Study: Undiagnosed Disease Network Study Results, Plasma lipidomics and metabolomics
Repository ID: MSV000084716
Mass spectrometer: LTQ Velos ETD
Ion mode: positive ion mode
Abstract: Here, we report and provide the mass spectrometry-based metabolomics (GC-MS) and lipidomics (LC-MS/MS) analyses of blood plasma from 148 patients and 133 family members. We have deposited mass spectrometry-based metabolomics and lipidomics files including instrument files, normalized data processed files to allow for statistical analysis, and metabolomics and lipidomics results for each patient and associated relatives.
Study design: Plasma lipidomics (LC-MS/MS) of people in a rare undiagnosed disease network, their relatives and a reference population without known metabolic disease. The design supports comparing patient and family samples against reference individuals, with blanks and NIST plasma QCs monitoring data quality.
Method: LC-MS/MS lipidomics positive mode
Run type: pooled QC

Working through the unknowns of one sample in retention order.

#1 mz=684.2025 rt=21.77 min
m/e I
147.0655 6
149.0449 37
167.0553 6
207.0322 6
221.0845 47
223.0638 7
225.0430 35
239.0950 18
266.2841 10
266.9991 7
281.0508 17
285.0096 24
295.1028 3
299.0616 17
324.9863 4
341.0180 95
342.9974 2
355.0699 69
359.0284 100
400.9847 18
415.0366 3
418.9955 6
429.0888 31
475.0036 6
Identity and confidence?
By mass alone: 149.0449 C5H9O5+, 147.0655 C6H11O4+.

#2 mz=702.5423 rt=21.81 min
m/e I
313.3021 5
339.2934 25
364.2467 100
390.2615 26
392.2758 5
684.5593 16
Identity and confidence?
The ion is C39H77NO7P+. A better scan would help confirm this.

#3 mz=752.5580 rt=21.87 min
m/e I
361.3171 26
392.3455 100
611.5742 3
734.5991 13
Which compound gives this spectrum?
Best ion formula, uncertain: C43H79NO7P+. A better scan would help confirm this.

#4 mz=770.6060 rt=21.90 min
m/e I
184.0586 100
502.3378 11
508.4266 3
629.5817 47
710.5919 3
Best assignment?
Best ion formula, uncertain: C44H85NO7P+. A better scan would help confirm this.

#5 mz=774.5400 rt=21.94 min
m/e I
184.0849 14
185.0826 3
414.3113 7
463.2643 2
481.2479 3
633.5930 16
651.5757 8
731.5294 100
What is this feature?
Best ion formula, uncertain: C43H78NNaO7P+. A better scan would help confirm this.

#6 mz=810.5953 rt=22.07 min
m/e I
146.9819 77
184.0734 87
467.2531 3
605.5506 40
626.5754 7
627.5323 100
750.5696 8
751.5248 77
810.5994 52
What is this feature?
Best ion formula, uncertain: C44H86NNaO8P+. A better scan would help confirm this.
Fragment ions: m/z 810.5994 precursor; m/z 751.5248 C41H77NaO8P+ loss of C3H9N; m/z 605.5506 C39H73O4+; m/z 146.9819 C2H5NaO4P+

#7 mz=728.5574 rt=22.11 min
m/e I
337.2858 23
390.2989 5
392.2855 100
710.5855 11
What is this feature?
The ion is C41H79NO7P+. A better scan would help confirm this.

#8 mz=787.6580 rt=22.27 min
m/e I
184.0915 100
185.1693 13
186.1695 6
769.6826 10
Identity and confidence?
Best ion formula, uncertain: C45H90N2O6P+. What was isolated is the M+2 isotope of that ion.

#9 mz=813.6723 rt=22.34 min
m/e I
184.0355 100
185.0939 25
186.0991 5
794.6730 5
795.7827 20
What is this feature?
Best ion formula, uncertain: C47H92N2O6P+. What was isolated is the M+2 isotope of that ion.

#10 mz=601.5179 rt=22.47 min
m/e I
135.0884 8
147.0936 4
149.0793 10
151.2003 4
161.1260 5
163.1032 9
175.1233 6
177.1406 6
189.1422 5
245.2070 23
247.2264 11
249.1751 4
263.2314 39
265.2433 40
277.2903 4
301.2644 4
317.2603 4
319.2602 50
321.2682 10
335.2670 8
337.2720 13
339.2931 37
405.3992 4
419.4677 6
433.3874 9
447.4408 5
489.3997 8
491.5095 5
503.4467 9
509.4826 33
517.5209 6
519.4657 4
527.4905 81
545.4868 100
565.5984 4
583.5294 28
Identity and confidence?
Best ion formula, uncertain: C39H69O4+. Much of the strong signal is not assigned to this ion.

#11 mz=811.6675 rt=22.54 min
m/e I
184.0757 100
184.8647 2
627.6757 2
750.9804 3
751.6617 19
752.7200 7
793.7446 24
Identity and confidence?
A weak lead: SM 42:3;O2, C47H91N2O6P, [M+H]+.
Fragment ions: m/z 184.0757 C12H10NO+

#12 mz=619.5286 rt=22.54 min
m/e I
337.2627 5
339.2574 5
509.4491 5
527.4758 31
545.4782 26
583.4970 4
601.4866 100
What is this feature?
The ion is C39H71O5+. A better scan would help confirm this. Much of the strong signal is not assigned to this ion.

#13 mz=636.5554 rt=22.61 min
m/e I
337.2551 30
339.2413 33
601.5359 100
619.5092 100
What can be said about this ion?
The ion is C39H74NO5+. A better scan would help confirm this. Much of the strong signal is not assigned to this ion.

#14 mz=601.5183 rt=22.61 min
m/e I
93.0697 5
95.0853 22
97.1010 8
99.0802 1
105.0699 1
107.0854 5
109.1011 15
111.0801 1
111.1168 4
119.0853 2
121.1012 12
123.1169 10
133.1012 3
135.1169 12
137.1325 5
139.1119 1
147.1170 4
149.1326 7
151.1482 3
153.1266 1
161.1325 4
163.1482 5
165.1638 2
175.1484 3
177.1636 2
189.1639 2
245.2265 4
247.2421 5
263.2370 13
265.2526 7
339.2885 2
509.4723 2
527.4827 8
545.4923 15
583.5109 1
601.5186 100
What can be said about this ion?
Best ion formula, uncertain: C39H69O4+.
Fragment ions: m/z 601.5186 precursor; m/z 545.4923 C36H65O3+ loss of C3H4O; m/z 527.4827 C36H63O2+ loss of C3H6O2; m/z 509.4723 C36H61O+ loss of C3H8O3; m/z 339.2885 C21H39O3+; m/z 265.2526 C18H33O+; m/z 263.2370 C18H31O+; m/z 247.2421 C18H31+; m/z 245.2265 C18H29+; m/z 189.1639 C14H21+; m/z 177.1636 C13H21+; m/z 175.1484 C13H19+; m/z 165.1638 C12H21+; m/z 163.1482 C12H19+; m/z 161.1325 C12H17+; m/z 153.1266 C10H17O+; m/z 151.1482 C11H19+; m/z 149.1326 C11H17+; m/z 147.1170 C11H15+; m/z 139.1119 C9H15O+; m/z 137.1325 C10H17+; m/z 135.1169 C10H15+; m/z 133.1012 C10H13+; m/z 123.1169 C9H15+; m/z 121.1012 C9H13+; m/z 119.0853 C9H11+; m/z 111.1168 C8H15+; m/z 111.0801 C7H11O+; m/z 109.1011 C8H13+; m/z 107.0854 C8H11+; m/z 105.0699 C8H9+; m/z 99.0802 C6H11O+; m/z 97.1010 C7H13+; m/z 95.0853 C7H11+; m/z 93.0697 C7H9+

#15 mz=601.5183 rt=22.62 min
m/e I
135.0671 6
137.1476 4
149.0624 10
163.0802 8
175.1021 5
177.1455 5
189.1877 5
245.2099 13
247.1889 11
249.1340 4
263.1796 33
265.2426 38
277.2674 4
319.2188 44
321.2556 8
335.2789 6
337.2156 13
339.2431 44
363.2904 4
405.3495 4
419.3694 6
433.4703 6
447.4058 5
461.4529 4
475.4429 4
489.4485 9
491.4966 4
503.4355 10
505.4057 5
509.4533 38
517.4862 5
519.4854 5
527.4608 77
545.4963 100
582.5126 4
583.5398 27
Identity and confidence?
Best ion formula, uncertain: C39H69O4+. A better scan would help confirm this.
